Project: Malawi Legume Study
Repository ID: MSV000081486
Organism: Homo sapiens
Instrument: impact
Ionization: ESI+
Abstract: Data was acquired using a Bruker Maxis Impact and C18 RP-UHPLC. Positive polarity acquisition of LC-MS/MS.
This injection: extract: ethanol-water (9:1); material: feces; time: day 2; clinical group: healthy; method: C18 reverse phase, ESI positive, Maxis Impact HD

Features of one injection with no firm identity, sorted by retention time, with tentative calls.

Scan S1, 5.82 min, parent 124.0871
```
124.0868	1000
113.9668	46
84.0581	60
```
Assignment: Ion formula C6H10N3+; adduct and structure open. This scan alone may not settle the call.

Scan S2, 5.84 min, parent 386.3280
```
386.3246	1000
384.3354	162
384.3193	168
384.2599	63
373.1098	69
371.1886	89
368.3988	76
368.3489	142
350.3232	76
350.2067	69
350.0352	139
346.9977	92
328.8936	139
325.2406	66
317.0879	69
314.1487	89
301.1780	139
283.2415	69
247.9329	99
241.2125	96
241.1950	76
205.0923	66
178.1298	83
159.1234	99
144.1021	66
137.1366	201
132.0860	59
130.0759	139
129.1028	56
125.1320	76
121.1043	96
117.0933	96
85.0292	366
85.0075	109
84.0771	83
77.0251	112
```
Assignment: By mass alone: 129.1028 C6H13N2O+, 125.1320 C9H17+, 85.0292 C4H5O2+.

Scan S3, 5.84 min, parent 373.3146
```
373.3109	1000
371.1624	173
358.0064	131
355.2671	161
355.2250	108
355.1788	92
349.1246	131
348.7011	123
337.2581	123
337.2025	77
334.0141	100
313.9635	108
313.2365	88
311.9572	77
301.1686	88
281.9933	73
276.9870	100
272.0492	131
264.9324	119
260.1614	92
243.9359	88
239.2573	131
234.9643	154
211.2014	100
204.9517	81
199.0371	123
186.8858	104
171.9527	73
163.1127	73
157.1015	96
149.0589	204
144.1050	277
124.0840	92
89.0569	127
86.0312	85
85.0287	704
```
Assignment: Tentative composition C21H42NO4+. The selected precursor is its M+1 isotope peak.

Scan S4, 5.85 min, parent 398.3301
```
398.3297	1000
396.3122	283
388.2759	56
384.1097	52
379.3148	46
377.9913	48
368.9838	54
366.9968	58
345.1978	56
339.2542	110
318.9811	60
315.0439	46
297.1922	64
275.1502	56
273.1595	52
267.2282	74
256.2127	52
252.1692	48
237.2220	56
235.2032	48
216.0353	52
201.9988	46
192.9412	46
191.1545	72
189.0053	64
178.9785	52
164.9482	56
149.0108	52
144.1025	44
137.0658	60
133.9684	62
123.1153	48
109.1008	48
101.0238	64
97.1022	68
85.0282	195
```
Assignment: By mass alone: 144.1025 C7H14NO2+, 109.1008 C8H13+, 101.0238 C4H5O3+, 97.1022 C7H13+, 85.0282 C4H5O2+.

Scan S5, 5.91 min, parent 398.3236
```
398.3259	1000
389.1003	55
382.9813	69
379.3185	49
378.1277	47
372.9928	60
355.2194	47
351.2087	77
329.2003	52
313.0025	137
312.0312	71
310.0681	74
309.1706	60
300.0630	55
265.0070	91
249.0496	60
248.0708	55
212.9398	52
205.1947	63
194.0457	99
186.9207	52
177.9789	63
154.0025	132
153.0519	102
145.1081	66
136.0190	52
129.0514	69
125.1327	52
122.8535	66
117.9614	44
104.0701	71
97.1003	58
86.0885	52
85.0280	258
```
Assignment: By mass alone: 145.1081 C5H13N4O+, 125.1327 C9H17+, 104.0701 C4H10NO2+, 85.0280 C4H5O2+.

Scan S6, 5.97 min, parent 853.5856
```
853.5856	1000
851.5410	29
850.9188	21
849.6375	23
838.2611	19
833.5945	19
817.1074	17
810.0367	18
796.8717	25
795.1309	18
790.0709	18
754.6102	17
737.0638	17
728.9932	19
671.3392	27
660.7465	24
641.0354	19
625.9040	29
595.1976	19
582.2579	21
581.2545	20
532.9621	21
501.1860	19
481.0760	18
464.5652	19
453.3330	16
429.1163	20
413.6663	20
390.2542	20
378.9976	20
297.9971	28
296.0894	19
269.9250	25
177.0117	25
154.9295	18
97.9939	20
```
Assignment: Tentative composition C42H86NaO15+. This ion alone may not settle the call.

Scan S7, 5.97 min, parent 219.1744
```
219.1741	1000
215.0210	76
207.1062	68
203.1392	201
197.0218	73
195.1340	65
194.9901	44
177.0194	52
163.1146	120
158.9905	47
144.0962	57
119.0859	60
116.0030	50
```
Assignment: Tentative composition C15H23O+. This scan alone may not settle the call.

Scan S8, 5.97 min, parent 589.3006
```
589.3028	149 "precursor"
587.3046	45
466.2319	127
343.1629	103 "C14H23N4O6+"
303.1738	148
302.1637	172 "C17H22N2O3+•"
301.1540	1000 "C17H21N2O3+"
301.1034	40 "C24H13+"
300.1375	41
299.1405	188 "C17H19N2O3+"
274.1689	49
273.1526	71
242.1447	49
180.1024	100 "C10H14NO2+"
```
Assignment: Likely formula C33H40N4O6 ([M+H]+, ion C33H41N4O6+). Likely class: Tetrapyrroles and derivatives. Estimated probability 0.91.
Candidates for C33H40N4O6 [M+H]+, with the chance of each: C=CC1=C(C)C(Cc2[nH]c(Cc3[nH]c(CC4NC(=O)C(C)=C4C=C)c(C)c3CCC(=O)O)c(CCC(=O)O)c2C)NC1=O 0.30; C=CC1=C(C)C(Cc2[nH]c(Cc3[nH]c(CC4NC(=O)C(C=C)=C4C)c(C)c3CCC(=O)O)c(CCC(=O)O)c2C)NC1=O (in silico) 0.03; none of these 0.67

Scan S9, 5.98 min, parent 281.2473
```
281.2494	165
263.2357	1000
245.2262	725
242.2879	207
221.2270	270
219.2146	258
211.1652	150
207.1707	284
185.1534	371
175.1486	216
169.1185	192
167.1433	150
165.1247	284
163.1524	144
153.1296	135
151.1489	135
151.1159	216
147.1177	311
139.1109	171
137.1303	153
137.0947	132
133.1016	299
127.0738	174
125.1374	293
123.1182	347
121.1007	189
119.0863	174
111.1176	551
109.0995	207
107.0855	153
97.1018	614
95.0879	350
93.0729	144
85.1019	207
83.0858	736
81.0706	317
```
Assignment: Ion formula C18H33O2+; adduct and structure open.

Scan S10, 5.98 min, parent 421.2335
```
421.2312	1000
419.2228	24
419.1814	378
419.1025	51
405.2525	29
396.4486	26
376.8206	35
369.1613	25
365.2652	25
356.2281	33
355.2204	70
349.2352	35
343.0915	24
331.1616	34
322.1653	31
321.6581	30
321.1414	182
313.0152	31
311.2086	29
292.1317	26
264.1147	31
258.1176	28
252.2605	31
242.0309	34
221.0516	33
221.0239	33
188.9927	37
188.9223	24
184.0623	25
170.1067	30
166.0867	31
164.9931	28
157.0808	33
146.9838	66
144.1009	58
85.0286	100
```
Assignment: Tentative composition C18H39NaO7P+.

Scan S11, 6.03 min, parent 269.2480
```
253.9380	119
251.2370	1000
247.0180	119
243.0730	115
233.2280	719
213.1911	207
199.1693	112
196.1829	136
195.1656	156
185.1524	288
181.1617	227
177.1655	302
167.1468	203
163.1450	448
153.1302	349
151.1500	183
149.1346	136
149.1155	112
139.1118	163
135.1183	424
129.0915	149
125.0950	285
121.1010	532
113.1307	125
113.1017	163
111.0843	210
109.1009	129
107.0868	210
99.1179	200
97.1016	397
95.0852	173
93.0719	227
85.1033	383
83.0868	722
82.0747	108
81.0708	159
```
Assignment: Ion formula C17H33O2+; adduct and structure open.

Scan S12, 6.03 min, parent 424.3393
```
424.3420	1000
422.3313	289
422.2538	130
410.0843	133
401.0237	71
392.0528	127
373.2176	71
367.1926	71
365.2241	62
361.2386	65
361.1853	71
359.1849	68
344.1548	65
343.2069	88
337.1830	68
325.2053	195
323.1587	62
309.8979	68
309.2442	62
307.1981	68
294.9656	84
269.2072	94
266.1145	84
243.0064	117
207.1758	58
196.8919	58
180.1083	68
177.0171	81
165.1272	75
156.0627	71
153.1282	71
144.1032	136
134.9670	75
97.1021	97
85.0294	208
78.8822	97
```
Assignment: Tentative composition C23H47NNaO4+. This ion alone may not settle the call.

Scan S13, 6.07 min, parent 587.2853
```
587.2913	101 "precursor"
533.9700	66
511.5372	73
491.0317	61
488.2246	96
466.2341	180 "C26H32N3O5+ (C7H7NO lost)"
464.2222	115
464.1908	110
463.2105	94 "C28H31O6+ (C5H8N4 lost)"
459.1481	75
374.9575	82
345.1700	108
344.1709	126 "C14H24N4O6+•"
343.1674	237 "C19H23N2O4+"
332.1684	59
328.3768	164
327.0106	61
311.9471	75
305.1826	77 "C12H25N4O5+"
303.1644	77
302.1534	159
301.1548	1000 "C17H21N2O3+"
301.0874	103 "C20H13O3+"
300.1392	91 "C21H18NO+"
299.1404	428 "C17H19N2O3+"
267.2723	61
242.2818	117
240.1177	119
218.0883	61
196.1029	61
181.1058	70
180.1023	237 "C10H14NO2+"
180.0764	59 "C8H10N3O2+"
177.0863	63
164.1494	70
122.0618	75
```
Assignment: Tentative composition C33H39N4O6+. Likely class: Tetrapyrroles and derivatives. Estimated probability 0.53.
Candidates for C33H38N4O6 [M+H]+, with the chance of each: Phycourobilin, C=CC1=C(C)C(CC2=NC(=Cc3[nH]c(CC4NC(=O)C(C)=C4C=C)c(C)c3CCC(=O)O)C(CCC(=O)O)=C2C)NC1=O 0.07; C=Cc1c(CC2=NC(=O)C(CCC(=O)O)=C2C)[nH]c(Cc2[nH]c(CC3=NC(=O)C(CCC(=O)O)=C3C)c(C)c2CC)c1C 0.04; none of these 0.89

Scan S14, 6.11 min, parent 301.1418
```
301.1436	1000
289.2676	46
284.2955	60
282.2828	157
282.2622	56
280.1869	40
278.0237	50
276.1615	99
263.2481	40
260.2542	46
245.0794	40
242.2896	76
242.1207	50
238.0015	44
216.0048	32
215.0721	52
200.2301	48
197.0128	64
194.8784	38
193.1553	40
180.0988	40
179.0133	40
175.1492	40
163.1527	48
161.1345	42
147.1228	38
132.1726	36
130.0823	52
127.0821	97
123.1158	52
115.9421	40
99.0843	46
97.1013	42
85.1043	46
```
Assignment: Tentative composition C16H22NaO4+. This scan alone may not settle the call.

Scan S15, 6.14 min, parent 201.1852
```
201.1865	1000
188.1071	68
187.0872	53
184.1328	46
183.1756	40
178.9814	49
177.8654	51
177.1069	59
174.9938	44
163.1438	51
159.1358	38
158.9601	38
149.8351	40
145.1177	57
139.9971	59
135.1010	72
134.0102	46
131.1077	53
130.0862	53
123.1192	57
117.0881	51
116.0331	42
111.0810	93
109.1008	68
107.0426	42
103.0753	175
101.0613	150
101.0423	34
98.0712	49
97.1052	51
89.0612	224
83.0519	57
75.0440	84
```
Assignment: Ion formula C12H25O2+; adduct and structure open.
